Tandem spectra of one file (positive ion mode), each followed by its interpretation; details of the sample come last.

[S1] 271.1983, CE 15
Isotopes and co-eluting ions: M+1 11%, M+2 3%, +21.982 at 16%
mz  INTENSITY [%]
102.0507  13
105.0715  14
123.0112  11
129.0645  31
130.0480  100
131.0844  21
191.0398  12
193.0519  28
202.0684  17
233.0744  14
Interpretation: No confident match or formula. Eluted at 207 s.

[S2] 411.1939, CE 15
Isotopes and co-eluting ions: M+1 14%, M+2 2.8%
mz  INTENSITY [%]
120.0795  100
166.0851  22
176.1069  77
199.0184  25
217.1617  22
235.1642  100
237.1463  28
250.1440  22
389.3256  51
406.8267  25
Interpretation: Precursor loses C6H8O6 to 235.1642. Formula candidates: C20H31N2O5S+ (73% of fragment height). Eluted at 212 s.

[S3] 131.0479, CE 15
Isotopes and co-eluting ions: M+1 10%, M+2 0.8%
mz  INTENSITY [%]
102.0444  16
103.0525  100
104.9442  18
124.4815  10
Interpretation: The ion is C9H7O+. A better scan would help confirm this. Eluted at 231 s.

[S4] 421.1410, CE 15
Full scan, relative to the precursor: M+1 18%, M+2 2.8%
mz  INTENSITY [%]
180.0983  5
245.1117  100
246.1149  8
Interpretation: Precursor loses C6H8O6 to 245.1117. Formula candidates: C20H25N2O6S+ (70% of fragment height). Eluted at 239 s.

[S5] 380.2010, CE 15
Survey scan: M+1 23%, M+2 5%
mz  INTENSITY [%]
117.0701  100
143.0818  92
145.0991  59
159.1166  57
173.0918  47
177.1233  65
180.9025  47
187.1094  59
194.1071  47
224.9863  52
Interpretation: Precursor loses C8H13NO5 to 177.1233. By mass alone: 117.0701 C9H9+. Eluted at 240 s.

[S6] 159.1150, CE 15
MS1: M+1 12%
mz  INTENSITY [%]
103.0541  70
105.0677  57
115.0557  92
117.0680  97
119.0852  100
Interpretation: Ion formula probably C10H16Na+. Eluted at 241 s.

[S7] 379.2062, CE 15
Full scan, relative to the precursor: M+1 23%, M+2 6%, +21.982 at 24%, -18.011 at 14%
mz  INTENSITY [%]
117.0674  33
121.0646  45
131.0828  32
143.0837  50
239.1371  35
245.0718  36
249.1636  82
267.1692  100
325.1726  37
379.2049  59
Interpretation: Unassigned. Eluted at 242 s.

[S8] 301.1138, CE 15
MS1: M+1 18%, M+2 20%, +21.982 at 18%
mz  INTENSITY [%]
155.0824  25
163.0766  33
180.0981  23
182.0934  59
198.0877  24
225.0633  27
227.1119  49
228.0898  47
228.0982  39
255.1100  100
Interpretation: Precursor loses CH2O2 to 255.1100. Formula candidates: C11H17N4O6+ (81% of fragment height). Eluted at 243 s.

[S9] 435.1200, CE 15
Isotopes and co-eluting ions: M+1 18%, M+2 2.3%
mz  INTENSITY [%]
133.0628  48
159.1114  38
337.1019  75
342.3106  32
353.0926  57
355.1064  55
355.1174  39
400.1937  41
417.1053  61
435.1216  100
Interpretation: No annotation. Eluted at 251 s.

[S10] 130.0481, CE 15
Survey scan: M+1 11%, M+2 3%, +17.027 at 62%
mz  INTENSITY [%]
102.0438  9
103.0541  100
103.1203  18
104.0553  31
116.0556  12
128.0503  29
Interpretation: No annotation. Eluted at 257 s.

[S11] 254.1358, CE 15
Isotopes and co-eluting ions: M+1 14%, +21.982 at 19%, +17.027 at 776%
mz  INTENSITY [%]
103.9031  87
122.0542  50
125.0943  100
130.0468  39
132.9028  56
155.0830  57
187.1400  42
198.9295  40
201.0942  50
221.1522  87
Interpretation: Precursor loses C5H7NO3 to 125.0943. Eluted at 259 s.

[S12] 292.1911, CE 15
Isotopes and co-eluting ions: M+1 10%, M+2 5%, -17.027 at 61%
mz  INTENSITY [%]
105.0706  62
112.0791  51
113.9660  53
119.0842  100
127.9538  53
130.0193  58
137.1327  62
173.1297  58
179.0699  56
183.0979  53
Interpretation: Ion formula probably C17H26NO3+. Some main peaks are unassigned, so the spectrum may be mixed. Eluted at 283 s.

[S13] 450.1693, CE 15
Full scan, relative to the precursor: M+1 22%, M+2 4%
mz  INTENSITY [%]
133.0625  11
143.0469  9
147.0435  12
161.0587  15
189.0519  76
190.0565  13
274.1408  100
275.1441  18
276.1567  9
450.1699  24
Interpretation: Formula candidates: C21H28N3O6S+ (89% of fragment height). Eluted at 306 s.

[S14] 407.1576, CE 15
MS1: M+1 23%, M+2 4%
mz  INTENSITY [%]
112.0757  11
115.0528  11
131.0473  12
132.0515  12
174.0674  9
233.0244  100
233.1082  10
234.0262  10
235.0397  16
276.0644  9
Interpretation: Unknown. Eluted at 316 s.

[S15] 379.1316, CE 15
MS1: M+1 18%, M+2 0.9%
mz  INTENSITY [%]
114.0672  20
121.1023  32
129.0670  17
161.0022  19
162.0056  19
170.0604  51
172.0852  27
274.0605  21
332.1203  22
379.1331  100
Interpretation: By mass alone: 121.1023 C9H13+. Formula candidates: C18H23N2O5S+ (74% of fragment height). Eluted at 324 s.

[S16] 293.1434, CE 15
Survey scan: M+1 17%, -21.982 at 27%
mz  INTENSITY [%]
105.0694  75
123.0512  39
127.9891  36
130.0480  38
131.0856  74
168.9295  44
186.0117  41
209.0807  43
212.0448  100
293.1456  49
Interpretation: By mass alone: 131.0856 C10H11+. Eluted at 343 s.

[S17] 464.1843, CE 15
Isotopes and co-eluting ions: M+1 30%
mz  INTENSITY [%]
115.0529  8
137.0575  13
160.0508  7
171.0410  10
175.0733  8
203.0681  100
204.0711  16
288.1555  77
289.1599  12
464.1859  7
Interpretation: Precursor loses C6H8O6 to 288.1555. Formula candidates: C22H30N3O6S+ (95% of fragment height). Eluted at 352 s.

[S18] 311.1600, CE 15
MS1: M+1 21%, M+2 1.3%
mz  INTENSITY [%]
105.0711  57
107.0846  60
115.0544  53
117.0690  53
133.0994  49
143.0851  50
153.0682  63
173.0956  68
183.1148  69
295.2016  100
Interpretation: By mass alone: 115.0544 C9H7+, 105.0711 C8H9+. Eluted at 353 s.

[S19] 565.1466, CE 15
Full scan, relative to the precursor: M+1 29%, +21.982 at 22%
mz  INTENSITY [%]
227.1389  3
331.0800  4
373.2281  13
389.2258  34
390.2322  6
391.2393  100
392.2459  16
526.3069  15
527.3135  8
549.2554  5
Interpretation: Ion formula probably C26H31KNaO10+. Another ion of the same compound would help confirm this. Some main peaks are unassigned, so the spectrum may be mixed. Eluted at 361 s.

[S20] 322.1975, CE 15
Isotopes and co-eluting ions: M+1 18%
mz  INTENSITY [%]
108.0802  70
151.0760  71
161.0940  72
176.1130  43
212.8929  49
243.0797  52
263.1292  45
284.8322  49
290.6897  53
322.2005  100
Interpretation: Ion formula probably C16H29NNaO4+. Another ion of the same compound would help confirm this. Some main peaks are unassigned, so the spectrum may be mixed. Eluted at 363 s.

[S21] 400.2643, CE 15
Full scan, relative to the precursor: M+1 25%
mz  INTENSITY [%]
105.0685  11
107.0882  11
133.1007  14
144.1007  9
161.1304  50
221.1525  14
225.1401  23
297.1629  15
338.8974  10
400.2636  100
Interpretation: No annotation. Eluted at 363 s.

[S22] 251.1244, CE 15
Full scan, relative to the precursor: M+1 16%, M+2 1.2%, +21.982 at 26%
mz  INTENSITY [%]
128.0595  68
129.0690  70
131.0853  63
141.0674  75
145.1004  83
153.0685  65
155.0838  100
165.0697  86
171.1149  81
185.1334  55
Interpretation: No confident match or formula. Eluted at 367 s.

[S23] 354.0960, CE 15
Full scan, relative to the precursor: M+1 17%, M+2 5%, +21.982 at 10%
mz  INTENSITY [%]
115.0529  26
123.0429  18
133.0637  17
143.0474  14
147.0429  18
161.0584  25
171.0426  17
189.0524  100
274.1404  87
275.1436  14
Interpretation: Precursor loses SO3 to 274.1404. Formula candidates: C11H20N3O8S+ (80% of fragment height). Eluted at 381 s.

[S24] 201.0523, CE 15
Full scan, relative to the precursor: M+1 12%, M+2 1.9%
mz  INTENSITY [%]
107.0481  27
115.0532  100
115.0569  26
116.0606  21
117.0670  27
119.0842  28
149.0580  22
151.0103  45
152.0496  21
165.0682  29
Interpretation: Precursor loses C3H2O3 to 115.0532. Eluted at 385 s.

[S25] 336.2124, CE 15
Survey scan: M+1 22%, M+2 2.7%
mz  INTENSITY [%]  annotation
105.0687  37
131.0841  11
133.1001  60
154.0639  12
159.1138  12
175.1089  12  C10H16NaO+ (C7H15NO3 lost)
270.3187  19
277.1368  31
320.2449  12
336.2123  100  C17H31NNaO4+ precursor
Interpretation: Ion formula probably C17H31NNaO4+. Another ion of the same compound would help confirm this. Confidence 0.70. Eluted at 390 s.

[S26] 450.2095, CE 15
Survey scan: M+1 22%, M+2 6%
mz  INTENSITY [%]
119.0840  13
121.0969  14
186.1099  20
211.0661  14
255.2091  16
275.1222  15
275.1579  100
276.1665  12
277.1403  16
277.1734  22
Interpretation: Unassigned. Eluted at 401 s.

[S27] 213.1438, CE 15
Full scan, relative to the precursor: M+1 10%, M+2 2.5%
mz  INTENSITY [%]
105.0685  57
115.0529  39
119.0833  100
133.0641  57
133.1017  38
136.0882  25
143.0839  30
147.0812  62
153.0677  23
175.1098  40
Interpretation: Unassigned. Eluted at 405 s.

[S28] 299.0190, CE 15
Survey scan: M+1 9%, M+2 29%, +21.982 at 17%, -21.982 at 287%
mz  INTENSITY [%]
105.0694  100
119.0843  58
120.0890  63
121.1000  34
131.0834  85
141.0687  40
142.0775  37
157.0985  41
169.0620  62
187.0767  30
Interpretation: Unassigned. Eluted at 414 s.

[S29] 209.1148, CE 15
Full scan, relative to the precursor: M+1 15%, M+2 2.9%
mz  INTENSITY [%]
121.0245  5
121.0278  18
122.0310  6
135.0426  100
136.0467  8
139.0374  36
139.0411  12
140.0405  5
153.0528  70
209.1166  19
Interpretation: Precursor loses C4H8 to 153.0528. Eluted at 418 s.

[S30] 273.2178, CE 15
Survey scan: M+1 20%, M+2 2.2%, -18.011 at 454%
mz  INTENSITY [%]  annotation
105.0686  64  C8H9+ (C6H20N2O3 lost)
119.0843  59  C9H11+ (C5H18N2O3 lost)
129.0671  40  C5H9N2O2+ (C9H20O lost)
145.1008  77  C11H13+ (C3H16N2O3 lost)
147.1143  54  C6H15N2O2+ (C8H14O lost)
157.1010  36
159.1152  33
161.1302  46
199.1472  40
255.2076  100  C14H27N2O2+ (H2O lost)
Interpretation: Ion formula probably C14H29N2O3+. The call may need more than this one scan. Confidence 0.56. Eluted at 422 s.

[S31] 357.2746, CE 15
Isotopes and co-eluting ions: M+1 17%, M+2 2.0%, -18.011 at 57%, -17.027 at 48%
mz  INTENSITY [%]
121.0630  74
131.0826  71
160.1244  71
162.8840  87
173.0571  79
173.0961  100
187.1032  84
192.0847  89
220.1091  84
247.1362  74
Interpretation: Ion formula probably C19H37N2O4+. Another ion of the same compound would help confirm this. Eluted at 431 s.

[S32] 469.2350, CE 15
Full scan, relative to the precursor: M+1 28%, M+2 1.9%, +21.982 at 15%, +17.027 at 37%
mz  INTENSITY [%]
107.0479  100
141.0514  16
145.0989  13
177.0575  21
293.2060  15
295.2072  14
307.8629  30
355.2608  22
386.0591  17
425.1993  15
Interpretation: Ion formula probably C26H38KO5+. Another ion of the same compound would help confirm this. Eluted at 442 s.

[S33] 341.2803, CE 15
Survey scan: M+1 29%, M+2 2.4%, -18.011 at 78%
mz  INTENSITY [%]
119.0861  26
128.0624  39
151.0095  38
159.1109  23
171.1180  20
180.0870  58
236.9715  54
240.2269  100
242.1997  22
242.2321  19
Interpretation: The ion is C24H37O+. May be an in-source fragment. Some main peaks are unassigned, so the spectrum may be mixed. Eluted at 447 s.

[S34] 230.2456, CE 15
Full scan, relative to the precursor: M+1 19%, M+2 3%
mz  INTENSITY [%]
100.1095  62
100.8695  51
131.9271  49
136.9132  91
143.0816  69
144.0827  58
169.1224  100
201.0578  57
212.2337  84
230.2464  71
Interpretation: Ion formula probably C14H32NO+. A better scan would help confirm this. Some main peaks are unassigned, so the spectrum may be mixed. Eluted at 449 s.

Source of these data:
Instrument: Waters SYNAPT G2-S
